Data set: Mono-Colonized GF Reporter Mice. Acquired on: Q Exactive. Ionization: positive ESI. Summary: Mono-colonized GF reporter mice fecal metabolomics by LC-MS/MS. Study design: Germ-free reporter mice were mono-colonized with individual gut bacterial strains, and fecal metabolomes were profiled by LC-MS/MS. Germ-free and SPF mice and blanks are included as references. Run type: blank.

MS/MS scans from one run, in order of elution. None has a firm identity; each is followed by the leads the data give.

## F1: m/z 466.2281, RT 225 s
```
(55.0548, 2%)
(57.0340, 1%)
(59.0496, 2%)
(67.0546, 3%)
(69.0338, 100%) = C4H5O+
(70.0372, 5%)
(71.0495, 2%)
(73.0651, 3%)
(81.0701, 3%)
(83.0858, 2%)
(85.0649, 2%)
(87.0442, 25%) = C4H7O2+
(89.0598, 15%) = C4H9O2+
(95.0856, 3%)
(97.0649, 6%) = C6H9O+
(99.0443, 5%) = C5H7O2+
(105.0547, 5%) = C4H9O3+
(109.0650, 2%)
(111.0807, 3%)
(113.0599, 2%)
(115.0756, 2%)
(121.1016, 1%)
(123.0807, 2%)
(133.0862, 12%) = C6H13O3+
(137.0967, 1%)
(155.0705, 26%) = C8H11O3+
(156.0738, 2%)
(173.0812, 9%) = C8H13O4+
(177.1642, 3%)
(191.0917, 3%)
(195.1752, 5%) = C13H23O+
(239.1492, 13%) = C10H23O6+
(241.1068, 2%)
(259.1176, 9%) = C12H19O6+
(277.1281, 4%)
(345.1555, 2%)
```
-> Tentatively CC(O)CC(=O)OC(C)CC(=O)OC(C)CC(=O)OC(C)CC(=O)OC(C)CC(=O)O (C20H32O11, [M+NH4]+). Likely class: Carboxylic acids and derivatives.
Structure candidates for C20H32O11 [M+NH4]+, most likely first: CC(O)CC(=O)OC(C)CC(=O)OC(C)CC(=O)OC(C)CC(=O)OC(C)CC(=O)O: 0.63; none of these: 0.37

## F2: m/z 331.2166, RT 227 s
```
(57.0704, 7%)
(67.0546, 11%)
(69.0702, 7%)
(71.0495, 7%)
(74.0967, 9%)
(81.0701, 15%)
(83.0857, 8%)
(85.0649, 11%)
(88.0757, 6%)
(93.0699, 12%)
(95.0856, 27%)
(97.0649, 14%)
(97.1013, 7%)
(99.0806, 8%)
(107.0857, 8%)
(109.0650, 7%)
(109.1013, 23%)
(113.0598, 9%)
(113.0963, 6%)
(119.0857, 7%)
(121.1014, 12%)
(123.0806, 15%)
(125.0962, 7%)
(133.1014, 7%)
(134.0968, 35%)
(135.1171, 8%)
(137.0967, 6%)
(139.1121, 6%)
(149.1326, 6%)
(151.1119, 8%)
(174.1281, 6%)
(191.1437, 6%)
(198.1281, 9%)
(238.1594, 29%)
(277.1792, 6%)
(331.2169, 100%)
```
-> Tentative formulas, best first: C15H31N4O2S+ (96% of fragment height). Fragments with one fitting formula: 174.1281 C12H16N+, 151.1119 C10H15O+, 149.1326 C11H17+, 139.1121 C9H15O+, 137.0967 C9H13O+, 135.1171 C10H15+, 134.0968 C9H12N+, 133.1014 C10H13+, 125.0962 C8H13O+, 123.0806 C8H11O+, 119.0857 C9H11+, 113.0963 C7H13O+, 113.0598 C6H9O2+, 109.1013 C8H13+, 109.0650 C7H9O+, 107.0857 C8H11+, 99.0806 C6H11O+, 97.1013 C7H13+, 97.0649 C6H9O+, 95.0856 C7H11+, 93.0699 C7H9+, 88.0757 C4H10NO+, 85.0649 C5H9O+, 83.0857 C6H11+, 81.0701 C6H9+, 74.0967 C4H12N+, 71.0495 C4H7O+, 69.0702 C5H9+, 67.0546 C5H7+, 57.0704 C4H9+.

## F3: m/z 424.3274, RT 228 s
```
(57.0341, 5%) = C3H5O+
(67.0547, 5%) = C5H7+
(69.0702, 7%) = C5H9+
(71.0494, 6%) = C4H7O+
(81.0700, 13%) = C6H9+
(83.0857, 7%) = C6H11+
(85.0649, 8%) = C5H9O+
(87.0442, 7%) = C4H7O2+
(89.0598, 100%) = C4H9O2+
(90.9767, 5%)
(93.0702, 6%) = C7H9+
(95.0856, 14%) = C7H11+
(97.0650, 11%) = C6H9O+
(99.0804, 5%) = C6H11O+
(107.0705, 7%) = C4H11O3+
(109.1014, 9%) = C8H13+
(111.0806, 14%) = C7H11O+
(121.1014, 7%)
(123.0418, 6%)
(123.0807, 10%) = C8H11O+
(123.1172, 5%) = C9H15+
(125.0963, 7%) = C8H13O+
(133.0863, 56%) = C6H13O3+
(135.1172, 8%) = C10H15+
(139.1120, 8%) = C9H15O+
(151.0967, 9%) = C6H15O4+
(153.1275, 7%) = C10H17O+
(177.1124, 11%) = C8H17O4+
(177.1639, 14%) = C13H21+
(195.1233, 82%) = C8H19O5+
(195.1748, 25%) = C13H23O+
(196.1268, 9%)
(197.1542, 12%) = C12H21O2+
(239.1492, 19%) = C10H23O6+
(278.2198, 8%)
(288.1551, 9%)
```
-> Ion formula probably C21H46NO7+. This ion alone may not settle the call.
